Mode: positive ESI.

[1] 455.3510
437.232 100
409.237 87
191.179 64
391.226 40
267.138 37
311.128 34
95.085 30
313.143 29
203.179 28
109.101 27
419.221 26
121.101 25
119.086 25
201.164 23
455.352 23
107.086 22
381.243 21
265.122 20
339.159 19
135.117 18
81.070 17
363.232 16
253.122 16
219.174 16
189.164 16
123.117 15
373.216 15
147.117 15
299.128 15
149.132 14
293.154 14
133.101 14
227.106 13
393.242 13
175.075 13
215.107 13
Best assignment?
Composition C30H47O3+; not identified further. Retention 788 s.

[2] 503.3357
485.324 100
109.101 90 C8H13+
467.322 89
121.101 85 C9H13+
125.096 73 C8H13O+
81.070 69 C6H9+
95.086 68 C7H11+
137.096 66 C9H13O+
133.101 66 C10H13+
107.086 63 C8H11+
93.070 62 C7H9+
149.096 61 C10H13O+
405.314 60
147.117 57 C11H15+
205.122 52 C13H17O2+
135.117 51 C10H15+
123.081 49 C8H11O+
163.111 49 C11H15O+
119.086 48 C9H11+
145.101 48 C11H13+
95.049 48 C6H7O+
83.049 47 C5H7O+
173.133 46 C13H17+
165.091 44 C10H13O2+
71.049 44 C4H7O+
135.081 43 C9H11O+
127.112 42 C8H15O+
105.070 42 C8H9+
233.154 42 C15H21O2+
161.133 41 C12H17+
167.106 40 C10H15O2+
143.107 40 C8H15O2+
189.128 37 C13H17O+
161.096 37 C11H13O+
201.164 36 C15H21+
69.070 36 C5H9+
What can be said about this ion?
Composition C30H47O6+; not identified further. Confidence 0.98. Retention 779 s.

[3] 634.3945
204.087 100 C8H14NO5+
126.055 50 C6H8NO2+
138.055 18 C7H8NO2+
186.076 14 C8H12NO4+
168.066 13 C8H10NO3+
84.044 6 C4H6NO+
413.304 5 C27H41O3+
What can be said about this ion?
Tentative composition C35H56NO9+. Confidence 0.54. Retention 786 s.
Possible structures for C35H55NO9 [M+H]+ (probability): CC(=O)NC1C(OC2CCC3(C)C(CCC4C3CC(=O)C3(C)C4CC4OC5(CCC(C)CO5)C(C)C43)C2)OC(CO)C(O)C1O (12%) | CC(=O)NC1C(OC2CCC3(C)C(=CCC4C3CCC3(C)C4CC4OC5(CCC(C)CO5)C(C)C43O)C2)OC(CO)C(O)C1O (in silico) (6%) | something else (82%)

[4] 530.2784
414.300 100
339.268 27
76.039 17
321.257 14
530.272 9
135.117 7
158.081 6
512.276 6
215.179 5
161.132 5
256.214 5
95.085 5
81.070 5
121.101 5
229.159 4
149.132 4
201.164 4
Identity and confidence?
Composition C26H44NO8S+; not identified further. Retention 781 s.

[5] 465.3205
126.022 100
340.271 77
447.311 72 C27H43O5+ loss of H2O
309.221 56
202.167 40
208.064 38
411.289 35 C27H39O3+ loss of 3 H2O
291.211 35
322.261 33
393.279 31 C27H37O2+ loss of H8O4
201.164 30 C15H21+
216.183 26
331.227 25 C21H31O3+
255.211 25 C19H27+
85.065 24 C5H9O+
81.070 24 C6H9+
253.195 24 C19H25+
161.132 23 C12H17+
147.117 23 C11H15+
215.179 21 C16H23+
159.117 20 C12H15+
175.148 20 C13H19+
135.117 20 C10H15+
95.085 18 C7H11+
327.232 16
209.067 16
133.101 16 C10H13+
162.136 15
271.205 14 C19H27O+
145.101 14 C11H13+
176.152 14
429.303 14
375.268 14 C27H35O+ loss of H10O5
121.101 14 C9H13+
149.132 13 C11H17+
107.086 13 C8H11+
Best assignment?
Tentative composition C27H45O6+. Another ion of the same compound would help confirm this. Confidence 0.89. Retention 782 s.

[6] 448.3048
430.296 100 C26H40NO4+ loss of H2O
337.252 91 C24H33O+
76.039 83 C2H6NO2+
412.286 82 C26H38NO3+ loss of 2 H2O
355.263 56 C24H35O2+ loss of C2H7NO3
319.242 37 C24H31+
159.117 23 C12H15+
161.133 19 C12H17+
85.065 17 C5H9O+
147.117 16 C11H15+
173.132 14 C13H17+
310.223 13
158.081 12 C7H12NO3+
373.272 9
309.257 8 C23H33+
213.164 8 C16H21+
95.085 8 C7H11+
394.283 8
145.101 8 C11H13+
185.132 8 C14H17+
199.148 8 C15H19+
211.148 7 C16H19+
254.198 7
256.214 7
135.117 7 C10H15+
57.070 7 C4H9+
133.101 6 C10H13+
227.142 6 C16H19O+
121.101 6 C9H13+
109.101 6 C8H13+
201.163 6 C15H21+
149.133 6 C11H17+
175.148 6 C13H19+
366.287 6
81.070 6 C6H9+
209.133 6 C16H17+
Best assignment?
[M+H-H2O]+ of C26H43NO6; best candidate, uncertain: glycocholic acid, CC(CCC(=O)NCC(=O)O)C1CCC2C3C(O)CC4CC(O)CCC4(C)C3CC(O)C12C. Likely class: Steroids and steroid derivatives. Confidence 0.58. Retention 781 s.
Possible structures for C26H43NO6 [M+H-H2O]+ (probability): glycocholic acid, CC(CCC(=O)NCC(=O)O)C1CCC2C3C(O)CC4CC(O)CCC4(C)C3CC(O)C12C (58%) | CC(CCC(=O)NCC(=O)O)C1CCC2C3(O)CCC4CC(O)CCC4(C)C3CC(O)C12C (5%) | something else (37%)

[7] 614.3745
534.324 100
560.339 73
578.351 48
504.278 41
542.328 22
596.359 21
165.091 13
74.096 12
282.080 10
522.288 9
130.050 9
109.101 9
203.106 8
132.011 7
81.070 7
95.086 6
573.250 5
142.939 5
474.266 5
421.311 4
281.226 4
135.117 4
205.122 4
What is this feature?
Fragments with one fitting formula: 130.050 C5H8NO3+, 109.101 C8H13+, 95.086 C7H11+, 81.070 C6H9+, 74.096 C4H12N+. Retention 780 s.

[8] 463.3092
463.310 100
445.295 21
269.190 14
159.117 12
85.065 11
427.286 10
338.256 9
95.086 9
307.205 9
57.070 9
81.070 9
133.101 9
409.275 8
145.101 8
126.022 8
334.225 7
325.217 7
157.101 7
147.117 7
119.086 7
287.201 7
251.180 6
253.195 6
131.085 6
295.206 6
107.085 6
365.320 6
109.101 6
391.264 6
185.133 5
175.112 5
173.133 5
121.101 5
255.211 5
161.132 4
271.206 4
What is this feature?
Fragments with one fitting formula: 173.133 C13H17+, 161.132 C12H17+, 159.117 C12H15+, 157.101 C12H13+, 147.117 C11H15+, 145.101 C11H13+, 133.101 C10H13+, 131.085 C10H11+, 121.101 C9H13+, 119.086 C9H11+, 109.101 C8H13+, 107.085 C8H11+, 95.086 C7H11+, 85.065 C5H9O+, 81.070 C6H9+, 57.070 C4H9+. Retention 784 s.

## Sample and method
Source: Homo sapiens
Sample metadata: method: LC-MS/MS positive, data-dependent MS2 setting IE1; material: meconium
Title: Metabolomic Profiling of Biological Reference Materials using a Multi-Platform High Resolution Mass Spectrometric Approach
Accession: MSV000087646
